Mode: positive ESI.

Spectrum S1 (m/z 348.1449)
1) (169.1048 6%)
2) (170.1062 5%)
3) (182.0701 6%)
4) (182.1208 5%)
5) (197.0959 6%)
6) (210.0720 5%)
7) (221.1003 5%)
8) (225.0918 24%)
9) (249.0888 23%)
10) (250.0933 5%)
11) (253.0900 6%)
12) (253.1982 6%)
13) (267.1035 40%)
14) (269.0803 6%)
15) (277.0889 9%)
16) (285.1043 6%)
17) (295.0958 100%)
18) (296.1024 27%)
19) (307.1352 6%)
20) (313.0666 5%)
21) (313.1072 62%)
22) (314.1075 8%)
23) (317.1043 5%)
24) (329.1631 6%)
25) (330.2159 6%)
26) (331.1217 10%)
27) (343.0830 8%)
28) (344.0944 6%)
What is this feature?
Ion formula probably C18H22NO6+. Confidence 0.57. Retention 3.4 min.
Annotated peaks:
  313.1072 C18H17O5+ (H2O + NH3 lost)
  295.0958 C18H15O4+ (2 H2O + NH3 lost)
  269.0803 C16H13O4+ (C2H9NO2 lost)
  225.0918 C15H13O2+
  197.0959 C14H13O+

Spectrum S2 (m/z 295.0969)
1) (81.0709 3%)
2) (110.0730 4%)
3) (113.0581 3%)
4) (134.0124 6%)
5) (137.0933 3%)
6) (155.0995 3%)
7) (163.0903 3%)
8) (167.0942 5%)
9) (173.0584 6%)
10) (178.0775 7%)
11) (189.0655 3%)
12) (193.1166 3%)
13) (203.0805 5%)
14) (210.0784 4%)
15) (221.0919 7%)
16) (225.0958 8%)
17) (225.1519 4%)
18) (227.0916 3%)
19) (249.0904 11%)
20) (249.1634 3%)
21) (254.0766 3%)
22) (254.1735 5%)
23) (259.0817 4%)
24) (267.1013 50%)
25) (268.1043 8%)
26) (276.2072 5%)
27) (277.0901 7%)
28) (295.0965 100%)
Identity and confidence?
Ion formula probably C18H15O4+. Confidence 0.82. Retention 3.4 min.
Annotated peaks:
  295.0965 C18H15O4+ precursor
  267.1013 C17H15O3+ (CO lost)
  249.0904 C17H13O2+ (CH2O2 lost)
  178.0775 C14H10+•

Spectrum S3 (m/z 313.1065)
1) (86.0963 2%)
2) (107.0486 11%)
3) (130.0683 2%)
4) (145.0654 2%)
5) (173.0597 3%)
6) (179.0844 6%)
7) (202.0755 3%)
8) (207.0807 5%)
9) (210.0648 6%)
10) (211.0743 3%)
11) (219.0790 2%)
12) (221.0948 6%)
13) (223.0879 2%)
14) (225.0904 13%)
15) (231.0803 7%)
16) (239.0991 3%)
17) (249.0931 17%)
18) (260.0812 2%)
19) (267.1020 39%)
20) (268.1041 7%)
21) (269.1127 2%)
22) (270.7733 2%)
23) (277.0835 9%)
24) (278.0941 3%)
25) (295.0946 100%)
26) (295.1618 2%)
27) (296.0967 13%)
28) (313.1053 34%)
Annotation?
The ion is C18H17O5+. This scan alone may not settle the call. Retention 3.4 min.

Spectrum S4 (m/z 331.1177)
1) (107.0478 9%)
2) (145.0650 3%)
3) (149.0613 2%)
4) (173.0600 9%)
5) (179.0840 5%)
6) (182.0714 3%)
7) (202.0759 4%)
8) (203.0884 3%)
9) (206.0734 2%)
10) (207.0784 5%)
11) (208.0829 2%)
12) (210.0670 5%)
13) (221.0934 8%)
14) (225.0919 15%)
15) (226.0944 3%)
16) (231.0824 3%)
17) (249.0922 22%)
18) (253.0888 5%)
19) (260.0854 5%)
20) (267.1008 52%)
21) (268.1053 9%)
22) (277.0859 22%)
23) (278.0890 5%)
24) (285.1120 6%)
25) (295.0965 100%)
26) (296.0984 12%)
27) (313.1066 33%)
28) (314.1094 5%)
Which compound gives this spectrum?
C18H19O6+; most likely C18H18O6 as [M+H]+. No structure assigned. Confidence 0.88. Retention 3.4 min.
Annotated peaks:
  313.1066 C18H17O5+ (H2O lost)
  295.0965 C18H15O4+ (2 H2O lost)
  285.1120 C17H17O4+ (CH2O2 lost)
  277.0859 C18H13O3+ (3 H2O lost)
  267.1008 C17H15O3+ (CH2O2 + H2O lost)
  173.0600 C11H9O2+
Candidates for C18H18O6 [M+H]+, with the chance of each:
  O=C(O)CCc1ccc(O)c(-c2cc(CCC(=O)O)ccc2O)c1 (0.26)
  O=C(O)CCc1ccc(Oc2cc(CCC(=O)O)ccc2O)cc1 (0.08)
  not listed (0.66)

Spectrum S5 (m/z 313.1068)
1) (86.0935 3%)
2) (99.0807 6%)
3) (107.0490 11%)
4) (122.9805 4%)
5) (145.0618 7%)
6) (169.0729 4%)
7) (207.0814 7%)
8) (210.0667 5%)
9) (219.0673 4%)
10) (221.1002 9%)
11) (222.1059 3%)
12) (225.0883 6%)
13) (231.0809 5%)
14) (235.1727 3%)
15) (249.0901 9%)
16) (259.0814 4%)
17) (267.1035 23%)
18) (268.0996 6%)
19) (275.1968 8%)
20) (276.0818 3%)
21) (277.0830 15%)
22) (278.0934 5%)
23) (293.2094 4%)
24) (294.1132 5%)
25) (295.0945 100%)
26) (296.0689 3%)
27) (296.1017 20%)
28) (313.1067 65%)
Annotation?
The ion is C18H17O5+. This scan alone may not settle the call. Retention 3.4 min.

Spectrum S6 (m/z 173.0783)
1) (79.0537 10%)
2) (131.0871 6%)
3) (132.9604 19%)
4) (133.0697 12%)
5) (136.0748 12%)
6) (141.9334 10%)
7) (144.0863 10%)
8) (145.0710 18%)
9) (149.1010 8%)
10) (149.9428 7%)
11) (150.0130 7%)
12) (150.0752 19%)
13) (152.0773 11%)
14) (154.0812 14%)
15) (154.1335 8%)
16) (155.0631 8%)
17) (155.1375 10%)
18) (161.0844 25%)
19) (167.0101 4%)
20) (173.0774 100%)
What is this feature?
No confident formula. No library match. Retention 3.5 min.

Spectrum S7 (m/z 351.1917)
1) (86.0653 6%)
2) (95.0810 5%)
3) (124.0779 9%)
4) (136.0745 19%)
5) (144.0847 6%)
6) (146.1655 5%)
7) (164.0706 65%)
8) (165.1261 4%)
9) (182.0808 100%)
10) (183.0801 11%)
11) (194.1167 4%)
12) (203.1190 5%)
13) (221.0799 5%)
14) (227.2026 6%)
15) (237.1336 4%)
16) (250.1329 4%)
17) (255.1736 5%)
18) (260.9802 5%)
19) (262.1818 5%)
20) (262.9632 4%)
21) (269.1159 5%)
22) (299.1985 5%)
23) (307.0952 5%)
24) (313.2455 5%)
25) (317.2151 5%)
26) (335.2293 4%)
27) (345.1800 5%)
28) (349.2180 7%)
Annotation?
Ion formula probably C18H27N2O5+. This scan alone may not settle the call. Confidence 0.80. Retention 3.5 min.
Annotated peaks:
  221.0799 C12H13O4+
  194.1167 C11H16NO2+
  183.0801 C13H11O+
  182.0808 C9H12NO3+
  164.0706 C9H10NO2+

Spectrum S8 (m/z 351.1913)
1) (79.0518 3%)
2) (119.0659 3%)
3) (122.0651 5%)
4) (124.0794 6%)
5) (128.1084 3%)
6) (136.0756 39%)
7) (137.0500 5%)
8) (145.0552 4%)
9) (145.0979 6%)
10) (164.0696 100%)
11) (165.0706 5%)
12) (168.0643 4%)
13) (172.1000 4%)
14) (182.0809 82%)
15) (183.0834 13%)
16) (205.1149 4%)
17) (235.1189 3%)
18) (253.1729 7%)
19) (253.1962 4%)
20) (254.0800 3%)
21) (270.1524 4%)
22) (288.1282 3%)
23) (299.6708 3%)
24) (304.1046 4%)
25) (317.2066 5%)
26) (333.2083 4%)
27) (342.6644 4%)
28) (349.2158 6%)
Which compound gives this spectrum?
C18H27N2O5+; most likely C18H26N2O5 as [M+H]+. No structure assigned. This scan alone may not settle the call. Confidence 0.76. Retention 3.5 min.
Annotated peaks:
  182.0809 C9H12NO3+
  164.0696 C9H10NO2+
  145.0979 C6H13N2O2+
  136.0756 C8H10NO+

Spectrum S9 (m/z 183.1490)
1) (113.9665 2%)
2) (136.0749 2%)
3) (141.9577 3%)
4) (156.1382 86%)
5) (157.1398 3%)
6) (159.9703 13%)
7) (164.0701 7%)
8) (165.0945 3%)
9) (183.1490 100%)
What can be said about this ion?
C10H19N2O+; most likely C10H18N2O as [M+H]+. No structure assigned. This scan alone may not settle the call. Confidence 0.91. Retention 3.5 min.
Annotated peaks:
  183.1490 C10H19N2O+ precursor
  156.1382 C9H18NO+ (HCN lost)

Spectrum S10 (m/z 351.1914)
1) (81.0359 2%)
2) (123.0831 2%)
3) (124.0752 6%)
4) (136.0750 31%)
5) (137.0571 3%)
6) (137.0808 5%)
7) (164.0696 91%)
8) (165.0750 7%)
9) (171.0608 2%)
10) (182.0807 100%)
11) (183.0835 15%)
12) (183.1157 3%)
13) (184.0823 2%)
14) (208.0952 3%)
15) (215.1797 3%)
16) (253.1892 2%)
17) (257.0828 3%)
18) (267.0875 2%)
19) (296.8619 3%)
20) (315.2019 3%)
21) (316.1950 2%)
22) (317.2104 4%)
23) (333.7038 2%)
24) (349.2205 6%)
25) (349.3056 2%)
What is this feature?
C18H27N2O5+; most likely C18H26N2O5 as [M+H]+. No structure assigned. This scan alone may not settle the call. Confidence 0.78. Retention 3.5 min.
Annotated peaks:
  182.0807 C9H12NO3+
  164.0696 C9H10NO2+
  136.0750 C8H10NO+
  124.0752 C7H10NO+

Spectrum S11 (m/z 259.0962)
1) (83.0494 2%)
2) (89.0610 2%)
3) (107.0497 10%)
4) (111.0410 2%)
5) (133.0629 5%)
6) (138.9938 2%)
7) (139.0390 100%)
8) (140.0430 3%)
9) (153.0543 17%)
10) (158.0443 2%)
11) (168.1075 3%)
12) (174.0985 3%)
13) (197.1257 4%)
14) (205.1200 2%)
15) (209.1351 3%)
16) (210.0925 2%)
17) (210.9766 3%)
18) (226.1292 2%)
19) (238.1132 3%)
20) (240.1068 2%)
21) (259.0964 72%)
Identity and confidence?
C15H15O4+; most likely C15H14O4 as [M+H]+. No structure assigned. This scan alone may not settle the call. Confidence 0.77. Retention 3.5 min.
Annotated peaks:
  259.0964 C15H15O4+ precursor
  153.0543 C8H9O3+
  139.0390 C7H7O3+
  107.0497 C7H7O+
Candidates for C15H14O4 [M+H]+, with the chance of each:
  5'-Hydroxyequol, Oc1ccc(C2COc3cc(O)cc(O)c3C2)cc1 (0.12)
  Apigeniflavan, Oc1ccc(C2CCc3c(O)cc(O)cc3O2)cc1 (0.04)
  Epidistenin, Oc1cc(O)c2c(c1)OC(c1ccccc1)C(O)C2 (0.04)
  not listed (0.80)

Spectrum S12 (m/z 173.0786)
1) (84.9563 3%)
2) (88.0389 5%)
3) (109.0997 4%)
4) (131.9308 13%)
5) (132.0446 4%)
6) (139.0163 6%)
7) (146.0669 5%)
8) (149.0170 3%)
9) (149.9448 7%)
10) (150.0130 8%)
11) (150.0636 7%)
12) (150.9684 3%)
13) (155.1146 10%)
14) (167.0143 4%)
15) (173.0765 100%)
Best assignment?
Losses from the precursor: HCN to 146.0669. No confident formula. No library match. Retention 3.5 min.

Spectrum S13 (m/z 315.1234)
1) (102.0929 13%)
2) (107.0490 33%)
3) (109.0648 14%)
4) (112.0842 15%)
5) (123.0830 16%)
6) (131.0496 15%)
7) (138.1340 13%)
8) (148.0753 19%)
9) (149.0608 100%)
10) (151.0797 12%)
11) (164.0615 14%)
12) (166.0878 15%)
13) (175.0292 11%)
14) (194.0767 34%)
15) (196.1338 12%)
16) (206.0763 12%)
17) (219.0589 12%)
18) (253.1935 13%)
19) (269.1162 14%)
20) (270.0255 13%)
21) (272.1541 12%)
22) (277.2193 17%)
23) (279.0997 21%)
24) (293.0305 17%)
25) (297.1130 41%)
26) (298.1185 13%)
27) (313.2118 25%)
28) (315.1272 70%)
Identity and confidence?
Losses from the precursor: H2O to 297.1130. Small ions: 109.0648 C7H9O+, 107.0490 C7H7O+. No confident formula. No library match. Retention 3.6 min.

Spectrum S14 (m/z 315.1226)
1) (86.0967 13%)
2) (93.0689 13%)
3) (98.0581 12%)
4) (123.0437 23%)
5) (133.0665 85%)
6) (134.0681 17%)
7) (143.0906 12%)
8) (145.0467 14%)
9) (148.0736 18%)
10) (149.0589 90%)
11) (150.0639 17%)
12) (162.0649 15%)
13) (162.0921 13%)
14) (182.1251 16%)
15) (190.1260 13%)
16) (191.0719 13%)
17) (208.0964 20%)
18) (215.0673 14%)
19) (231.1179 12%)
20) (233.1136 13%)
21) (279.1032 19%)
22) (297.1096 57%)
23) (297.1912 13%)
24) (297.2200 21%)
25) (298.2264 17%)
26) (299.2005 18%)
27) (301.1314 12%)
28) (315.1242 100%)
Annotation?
Small ions: 123.0437 C7H7O2+, 86.0967 C5H12N+. No confident formula. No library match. Retention 3.6 min.

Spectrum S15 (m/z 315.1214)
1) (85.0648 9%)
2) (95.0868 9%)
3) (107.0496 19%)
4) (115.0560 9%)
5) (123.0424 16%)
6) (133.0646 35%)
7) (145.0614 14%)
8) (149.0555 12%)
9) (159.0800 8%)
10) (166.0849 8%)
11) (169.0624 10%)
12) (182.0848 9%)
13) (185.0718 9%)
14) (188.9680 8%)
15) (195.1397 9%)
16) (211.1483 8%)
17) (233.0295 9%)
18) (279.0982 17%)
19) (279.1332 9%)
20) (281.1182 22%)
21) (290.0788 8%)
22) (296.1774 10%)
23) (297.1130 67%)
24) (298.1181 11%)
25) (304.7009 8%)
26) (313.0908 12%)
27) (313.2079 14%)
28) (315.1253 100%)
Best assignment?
Candidate ion formulas, none certain: C18H19O5+, score 0.73. The first would be C18H18O5 as [M+H]+. If C18H19O5+: assigned ions: 297.1130 C18H17O4+, 159.0800 C11H11O+, 133.0646 C9H9O+, 107.0496 C7H7O+, 85.0648 C5H9O+. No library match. Retention 3.6 min.

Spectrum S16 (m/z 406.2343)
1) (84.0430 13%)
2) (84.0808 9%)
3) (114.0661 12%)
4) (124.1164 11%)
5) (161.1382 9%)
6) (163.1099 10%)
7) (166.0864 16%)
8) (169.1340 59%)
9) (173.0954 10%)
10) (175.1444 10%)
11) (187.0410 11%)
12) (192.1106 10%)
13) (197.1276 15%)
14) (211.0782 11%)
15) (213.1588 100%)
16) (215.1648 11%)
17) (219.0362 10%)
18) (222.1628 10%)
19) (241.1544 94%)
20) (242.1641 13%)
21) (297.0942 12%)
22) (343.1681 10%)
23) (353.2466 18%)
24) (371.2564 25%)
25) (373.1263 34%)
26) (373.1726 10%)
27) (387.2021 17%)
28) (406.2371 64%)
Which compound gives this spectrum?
Small ions: 169.1340 C9H17N2O+, 166.0864 C9H12NO2+, 114.0661 C4H8N3O+, 84.0808 C5H10N+. No confident formula. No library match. Retention 3.6 min.

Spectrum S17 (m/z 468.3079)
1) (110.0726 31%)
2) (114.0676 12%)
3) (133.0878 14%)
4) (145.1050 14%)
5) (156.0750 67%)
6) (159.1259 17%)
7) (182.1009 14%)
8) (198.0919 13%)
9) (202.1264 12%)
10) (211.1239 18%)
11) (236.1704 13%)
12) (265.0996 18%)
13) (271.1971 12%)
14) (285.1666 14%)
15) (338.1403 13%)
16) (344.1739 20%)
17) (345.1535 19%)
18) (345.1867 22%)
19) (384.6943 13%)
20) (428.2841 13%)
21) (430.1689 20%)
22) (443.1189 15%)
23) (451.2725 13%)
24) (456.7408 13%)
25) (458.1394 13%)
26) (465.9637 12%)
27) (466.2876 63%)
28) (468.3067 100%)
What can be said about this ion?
The ion is C22H47NO7P+. This scan alone may not settle the call. Much of the strong signal is not assigned to this ion. Retention 3.7 min.

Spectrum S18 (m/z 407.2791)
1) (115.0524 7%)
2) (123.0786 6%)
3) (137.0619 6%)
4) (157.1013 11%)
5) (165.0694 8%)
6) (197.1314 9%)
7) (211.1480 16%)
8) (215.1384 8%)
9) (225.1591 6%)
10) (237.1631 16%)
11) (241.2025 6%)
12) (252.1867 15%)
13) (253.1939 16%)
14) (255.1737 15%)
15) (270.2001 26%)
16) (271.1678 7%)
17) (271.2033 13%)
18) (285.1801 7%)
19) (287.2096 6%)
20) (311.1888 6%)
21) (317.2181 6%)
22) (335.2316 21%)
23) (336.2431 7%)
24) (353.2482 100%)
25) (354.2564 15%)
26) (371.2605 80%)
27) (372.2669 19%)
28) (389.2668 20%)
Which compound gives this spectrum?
C24H39O5+; most likely C24H38O5 as [M+H]+. No structure assigned. Retention 3.7 min.

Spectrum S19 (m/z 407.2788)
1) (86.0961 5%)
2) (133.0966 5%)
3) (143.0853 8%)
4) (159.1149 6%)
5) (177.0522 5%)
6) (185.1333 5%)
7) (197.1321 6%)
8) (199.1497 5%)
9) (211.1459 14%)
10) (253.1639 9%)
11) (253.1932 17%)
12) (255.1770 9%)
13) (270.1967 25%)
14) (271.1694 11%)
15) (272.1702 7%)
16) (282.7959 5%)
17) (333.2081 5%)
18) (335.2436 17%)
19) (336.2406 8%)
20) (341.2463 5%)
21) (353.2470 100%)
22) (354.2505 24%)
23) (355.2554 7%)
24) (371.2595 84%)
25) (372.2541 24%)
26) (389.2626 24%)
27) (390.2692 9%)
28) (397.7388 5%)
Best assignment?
C24H39O5+; most likely C24H38O5 as [M+H]+. No structure assigned. Retention 3.7 min.

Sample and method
Sample origin: Mus musculus
Acquired on: maXis
Study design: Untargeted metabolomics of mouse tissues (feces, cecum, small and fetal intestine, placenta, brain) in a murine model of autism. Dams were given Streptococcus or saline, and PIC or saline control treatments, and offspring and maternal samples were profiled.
Data set: CalTech murine model autism study
